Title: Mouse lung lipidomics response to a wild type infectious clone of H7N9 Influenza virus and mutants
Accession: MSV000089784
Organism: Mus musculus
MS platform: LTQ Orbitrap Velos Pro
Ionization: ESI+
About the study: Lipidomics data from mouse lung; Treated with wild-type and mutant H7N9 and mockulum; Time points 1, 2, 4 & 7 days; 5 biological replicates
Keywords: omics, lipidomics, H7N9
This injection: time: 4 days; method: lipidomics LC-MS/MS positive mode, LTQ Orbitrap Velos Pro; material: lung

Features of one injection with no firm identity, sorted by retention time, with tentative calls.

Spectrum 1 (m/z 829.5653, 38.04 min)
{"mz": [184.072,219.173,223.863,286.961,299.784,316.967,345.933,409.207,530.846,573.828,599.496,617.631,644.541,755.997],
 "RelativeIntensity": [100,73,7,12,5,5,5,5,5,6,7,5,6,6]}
Tentatively the lipid PC 36:5;O2 (C44H78NO10P, [M+NH4]+). A better scan would help confirm this. (p = 0.70).
Peak formulas, by exact mass: 184.072 C5H15NO4P+; 219.173 C15H23O+; 316.967 C10H6O10P+; 599.496 C34H67N2O6+; 617.631 C41H81N2O+; 644.541 C37H74NO7+

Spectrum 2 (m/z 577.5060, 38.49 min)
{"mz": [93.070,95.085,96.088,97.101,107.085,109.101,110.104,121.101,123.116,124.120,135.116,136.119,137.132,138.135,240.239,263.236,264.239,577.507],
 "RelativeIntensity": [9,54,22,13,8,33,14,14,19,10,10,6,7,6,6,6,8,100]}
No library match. No formula scored well. Low-mass fragments fit 137.132 C10H17+, 135.116 C10H15+, 123.116 C9H15+, 121.101 C9H13+, 109.101 C8H13+, 107.085 C8H11+, 97.101 C7H13+, 95.085 C7H11+, 93.070 C7H9+.

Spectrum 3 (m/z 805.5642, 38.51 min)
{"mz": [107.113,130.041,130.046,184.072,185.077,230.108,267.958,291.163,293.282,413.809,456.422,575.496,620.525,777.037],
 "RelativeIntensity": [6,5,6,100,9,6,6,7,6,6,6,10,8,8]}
Ion C42H82N2O10P+, likely [M+NH4]+ of C42H78NO10P; structure open. (p = 0.72).
Peak formulas, by exact mass: 184.072 C5H15NO4P+; 293.282 C20H37O+; 575.496 C32H67N2O6+

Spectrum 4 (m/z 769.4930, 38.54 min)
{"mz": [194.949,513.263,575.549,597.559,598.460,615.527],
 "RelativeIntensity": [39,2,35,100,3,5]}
Ion formula C40H75NaO10P+; adduct and structure open. A better scan would help confirm this.

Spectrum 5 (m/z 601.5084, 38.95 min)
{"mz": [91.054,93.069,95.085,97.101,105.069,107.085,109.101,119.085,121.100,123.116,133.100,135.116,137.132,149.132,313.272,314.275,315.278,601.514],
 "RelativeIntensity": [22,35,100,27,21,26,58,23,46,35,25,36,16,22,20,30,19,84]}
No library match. Formula candidates: C38H69N2OS+, score 0.09. Low-mass fragments fit 149.132 C11H17+, 137.132 C10H17+, 135.116 C10H15+, 133.100 C10H13+, 123.116 C9H15+, 121.100 C9H13+, 119.085 C9H11+, 109.101 C8H13+, 107.085 C8H11+, 105.069 C8H9+, 97.101 C7H13+, 95.085 C7H11+, 93.069 C7H9+, 91.054 C7H7+.

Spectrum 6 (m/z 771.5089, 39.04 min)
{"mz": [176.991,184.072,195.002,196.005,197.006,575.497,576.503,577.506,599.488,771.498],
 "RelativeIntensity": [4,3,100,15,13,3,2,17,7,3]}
Tentative composition C40H77NaO10P+. Class: Glycerophospholipids. (p = 0.54).
Peak formulas, by exact mass: 195.002 C3H9NaO6P+

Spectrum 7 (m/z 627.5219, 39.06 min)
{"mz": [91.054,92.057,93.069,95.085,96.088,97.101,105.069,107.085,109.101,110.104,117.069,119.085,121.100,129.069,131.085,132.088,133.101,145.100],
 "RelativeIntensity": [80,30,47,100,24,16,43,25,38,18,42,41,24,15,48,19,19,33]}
Tentative composition C41H69O4+.

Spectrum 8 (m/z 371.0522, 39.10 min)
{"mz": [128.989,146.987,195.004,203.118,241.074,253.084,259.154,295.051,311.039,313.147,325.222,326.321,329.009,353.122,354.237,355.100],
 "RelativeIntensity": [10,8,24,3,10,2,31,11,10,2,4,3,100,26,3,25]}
Likely metal adduct ion. A better scan would help confirm this. (p = 0.76)
